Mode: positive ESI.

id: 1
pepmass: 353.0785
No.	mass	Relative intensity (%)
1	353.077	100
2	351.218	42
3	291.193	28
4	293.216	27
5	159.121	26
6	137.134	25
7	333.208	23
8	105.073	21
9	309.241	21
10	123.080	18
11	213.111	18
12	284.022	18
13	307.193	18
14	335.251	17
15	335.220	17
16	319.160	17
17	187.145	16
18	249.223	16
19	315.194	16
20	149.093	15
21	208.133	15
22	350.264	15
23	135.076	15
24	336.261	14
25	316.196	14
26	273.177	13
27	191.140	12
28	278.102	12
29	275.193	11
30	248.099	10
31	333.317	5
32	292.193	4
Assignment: Best ion formula, uncertain: C18H18KO5+. This ion alone may not settle the call. Much of the strong signal is not assigned to this ion. tR 325 s.

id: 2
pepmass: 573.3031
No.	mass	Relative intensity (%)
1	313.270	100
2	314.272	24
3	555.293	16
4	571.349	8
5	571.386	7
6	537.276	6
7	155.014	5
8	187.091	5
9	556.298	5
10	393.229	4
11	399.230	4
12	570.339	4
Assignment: Best ion formula, uncertain: C25H50O12P+. A better scan would help confirm this. Much of the strong signal is not assigned to this ion. tR 342 s.

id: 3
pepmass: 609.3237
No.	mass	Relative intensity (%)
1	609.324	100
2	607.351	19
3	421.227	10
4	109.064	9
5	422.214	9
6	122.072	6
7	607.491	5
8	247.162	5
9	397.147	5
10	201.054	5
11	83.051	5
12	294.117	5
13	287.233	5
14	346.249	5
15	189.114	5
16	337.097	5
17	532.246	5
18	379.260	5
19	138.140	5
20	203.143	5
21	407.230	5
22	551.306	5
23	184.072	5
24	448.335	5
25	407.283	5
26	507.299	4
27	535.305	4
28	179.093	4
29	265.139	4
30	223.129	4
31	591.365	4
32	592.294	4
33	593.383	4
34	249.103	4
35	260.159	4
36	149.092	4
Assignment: Best ion formula, uncertain: C30H50NaO11+. This ion alone may not settle the call. tR 338 s.

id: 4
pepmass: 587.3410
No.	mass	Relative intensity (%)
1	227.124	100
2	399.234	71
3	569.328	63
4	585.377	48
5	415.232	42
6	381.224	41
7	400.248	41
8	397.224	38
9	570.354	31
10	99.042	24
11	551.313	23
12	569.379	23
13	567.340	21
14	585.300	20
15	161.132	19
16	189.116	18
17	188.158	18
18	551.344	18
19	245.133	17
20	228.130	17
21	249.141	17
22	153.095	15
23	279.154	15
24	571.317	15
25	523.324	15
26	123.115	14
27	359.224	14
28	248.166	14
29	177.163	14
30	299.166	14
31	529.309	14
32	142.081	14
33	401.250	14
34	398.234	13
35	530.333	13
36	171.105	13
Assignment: Best ion formula, uncertain: C30H51O11+. Much of the strong signal is not assigned to this ion. tR 335 s.

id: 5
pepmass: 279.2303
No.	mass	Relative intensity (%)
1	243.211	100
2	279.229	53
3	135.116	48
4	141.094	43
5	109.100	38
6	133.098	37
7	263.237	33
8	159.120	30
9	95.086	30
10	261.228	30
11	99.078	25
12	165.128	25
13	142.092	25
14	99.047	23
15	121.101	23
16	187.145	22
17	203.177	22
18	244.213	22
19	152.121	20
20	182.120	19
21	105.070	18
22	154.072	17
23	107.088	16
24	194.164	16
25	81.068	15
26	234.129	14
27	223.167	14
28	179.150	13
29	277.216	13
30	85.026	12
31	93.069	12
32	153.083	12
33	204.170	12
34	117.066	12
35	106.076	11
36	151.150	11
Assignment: Best ion formula, uncertain: C18H31O2+. Much of the strong signal is not assigned to this ion. tR 332 s.

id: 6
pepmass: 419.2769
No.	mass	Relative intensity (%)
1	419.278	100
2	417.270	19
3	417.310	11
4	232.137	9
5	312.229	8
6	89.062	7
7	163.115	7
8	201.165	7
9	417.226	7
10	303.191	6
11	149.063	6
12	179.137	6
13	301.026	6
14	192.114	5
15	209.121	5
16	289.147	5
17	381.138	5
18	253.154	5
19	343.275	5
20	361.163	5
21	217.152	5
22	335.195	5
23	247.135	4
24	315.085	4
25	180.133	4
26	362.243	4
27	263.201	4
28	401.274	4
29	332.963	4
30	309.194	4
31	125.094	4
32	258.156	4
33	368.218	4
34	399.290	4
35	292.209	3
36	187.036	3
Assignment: Best ion formula, uncertain: C25H39O5+. A better scan would help confirm this. tR 342 s.

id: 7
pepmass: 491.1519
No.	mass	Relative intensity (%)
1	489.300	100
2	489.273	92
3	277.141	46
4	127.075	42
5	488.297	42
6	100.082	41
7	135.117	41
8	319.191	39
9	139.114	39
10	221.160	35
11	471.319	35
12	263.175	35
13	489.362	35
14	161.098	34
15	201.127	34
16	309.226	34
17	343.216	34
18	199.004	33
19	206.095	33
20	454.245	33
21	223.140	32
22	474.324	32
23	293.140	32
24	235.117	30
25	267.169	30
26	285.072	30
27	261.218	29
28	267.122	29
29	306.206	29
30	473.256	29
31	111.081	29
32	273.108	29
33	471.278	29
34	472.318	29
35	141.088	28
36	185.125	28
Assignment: Best ion formula, uncertain: C24H27O11+. A better scan would help confirm this. Much of the strong signal is not assigned to this ion. tR 330 s.

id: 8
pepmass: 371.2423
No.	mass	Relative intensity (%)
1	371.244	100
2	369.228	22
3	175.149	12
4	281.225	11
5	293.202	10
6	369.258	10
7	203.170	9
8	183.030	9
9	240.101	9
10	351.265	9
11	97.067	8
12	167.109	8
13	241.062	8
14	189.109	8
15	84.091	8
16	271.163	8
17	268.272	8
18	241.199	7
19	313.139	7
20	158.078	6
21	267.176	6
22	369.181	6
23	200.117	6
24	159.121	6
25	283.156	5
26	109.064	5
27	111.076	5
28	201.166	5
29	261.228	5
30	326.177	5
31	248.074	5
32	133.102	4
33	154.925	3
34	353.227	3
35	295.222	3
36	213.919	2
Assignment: Best ion formula, uncertain: C20H35O6+. tR 333 s.

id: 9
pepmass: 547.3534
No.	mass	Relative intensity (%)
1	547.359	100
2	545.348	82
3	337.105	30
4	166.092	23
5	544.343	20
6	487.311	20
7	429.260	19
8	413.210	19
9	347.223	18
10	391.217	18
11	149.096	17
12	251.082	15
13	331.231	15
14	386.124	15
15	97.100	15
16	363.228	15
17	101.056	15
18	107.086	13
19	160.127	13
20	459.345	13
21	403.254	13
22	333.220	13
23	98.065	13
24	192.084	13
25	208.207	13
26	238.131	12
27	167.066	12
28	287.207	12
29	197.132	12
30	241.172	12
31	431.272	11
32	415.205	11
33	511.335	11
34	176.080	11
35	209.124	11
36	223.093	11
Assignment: Mass differences fit 2 H2O to 511.335. By mass alone: 107.086 C8H11+, 97.100 C7H13+. Formula: undetermined. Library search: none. tR 341 s.

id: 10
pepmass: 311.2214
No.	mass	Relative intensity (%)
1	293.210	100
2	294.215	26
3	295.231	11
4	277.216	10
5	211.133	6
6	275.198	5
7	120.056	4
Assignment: Likely formula C18H30O4 ([M+H]+, ion C18H31O4+). Estimated probability 0.87. tR 341 s.
Assigned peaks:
211.133: C12H19O3+
275.198: C18H27O2+ (2 H2O lost)
293.210: C18H29O3+ (H2O lost)

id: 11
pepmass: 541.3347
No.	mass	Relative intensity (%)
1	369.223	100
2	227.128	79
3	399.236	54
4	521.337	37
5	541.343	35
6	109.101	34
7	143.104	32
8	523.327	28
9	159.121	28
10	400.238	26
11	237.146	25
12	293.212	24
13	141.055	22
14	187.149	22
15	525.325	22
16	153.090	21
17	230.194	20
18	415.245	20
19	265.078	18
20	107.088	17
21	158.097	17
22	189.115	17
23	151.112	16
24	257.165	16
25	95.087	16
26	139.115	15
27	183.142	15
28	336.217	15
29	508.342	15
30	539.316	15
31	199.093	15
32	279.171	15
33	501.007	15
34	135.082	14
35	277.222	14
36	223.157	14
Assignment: Mass differences fit H2O to 523.327. By mass alone: 158.097 C11H12N+, 109.101 C8H13+. Formula: undetermined. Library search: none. tR 332 s.

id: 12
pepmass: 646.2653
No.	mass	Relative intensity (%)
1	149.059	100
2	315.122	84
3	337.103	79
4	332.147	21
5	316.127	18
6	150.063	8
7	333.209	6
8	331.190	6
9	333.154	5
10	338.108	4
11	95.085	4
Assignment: Tentatively Diethylene glycol dibenzoate, O=C(OCCOCCOC(=O)c1ccccc1)c1ccccc1 (C18H18O5, [2M+NH4]+). This ion alone may not settle the call. Estimated probability 0.62. tR 328 s.
Assigned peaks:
95.085: C7H11+
149.059: C9H9O2+
315.122: C18H19O5+
331.190: C20H27O4+
332.147: C18H22NO5+
333.154: C15H25O8+

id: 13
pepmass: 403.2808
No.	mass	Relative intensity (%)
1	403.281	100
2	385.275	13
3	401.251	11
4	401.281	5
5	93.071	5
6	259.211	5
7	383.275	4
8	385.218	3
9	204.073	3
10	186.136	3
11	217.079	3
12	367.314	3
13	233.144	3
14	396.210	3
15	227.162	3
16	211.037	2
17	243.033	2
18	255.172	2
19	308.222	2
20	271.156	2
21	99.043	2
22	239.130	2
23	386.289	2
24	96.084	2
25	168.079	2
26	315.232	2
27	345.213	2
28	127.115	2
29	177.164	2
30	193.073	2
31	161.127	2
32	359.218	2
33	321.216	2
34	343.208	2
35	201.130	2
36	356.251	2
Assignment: Mass differences fit HF to 383.275. By mass alone: 93.071 C7H9+. Formula: undetermined. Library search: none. tR 340 s.

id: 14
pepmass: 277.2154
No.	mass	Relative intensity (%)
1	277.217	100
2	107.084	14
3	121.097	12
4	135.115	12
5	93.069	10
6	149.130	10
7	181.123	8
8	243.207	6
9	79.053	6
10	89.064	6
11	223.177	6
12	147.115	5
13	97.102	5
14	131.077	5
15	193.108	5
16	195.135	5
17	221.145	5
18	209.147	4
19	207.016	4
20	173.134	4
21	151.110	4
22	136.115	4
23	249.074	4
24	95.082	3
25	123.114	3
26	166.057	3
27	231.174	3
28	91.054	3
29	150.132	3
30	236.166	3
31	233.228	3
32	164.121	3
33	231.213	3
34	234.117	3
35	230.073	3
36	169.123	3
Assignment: Best ion formula, uncertain: C18H29O2+. tR 339 s.

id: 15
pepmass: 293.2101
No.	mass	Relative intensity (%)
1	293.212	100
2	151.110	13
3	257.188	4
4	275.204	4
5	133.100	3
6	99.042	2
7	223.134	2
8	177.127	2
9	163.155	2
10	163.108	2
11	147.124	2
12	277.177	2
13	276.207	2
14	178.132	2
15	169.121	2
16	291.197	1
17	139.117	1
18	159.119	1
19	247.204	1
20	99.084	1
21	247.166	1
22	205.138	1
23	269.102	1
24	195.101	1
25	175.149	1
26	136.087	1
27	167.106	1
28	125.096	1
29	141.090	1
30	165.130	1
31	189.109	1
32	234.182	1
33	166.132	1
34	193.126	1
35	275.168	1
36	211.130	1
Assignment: Likely formula C18H28O3 ([M+H]+, ion C18H29O3+). tR 339 s.

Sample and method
MS platform: maXis
Run type: blank
Study: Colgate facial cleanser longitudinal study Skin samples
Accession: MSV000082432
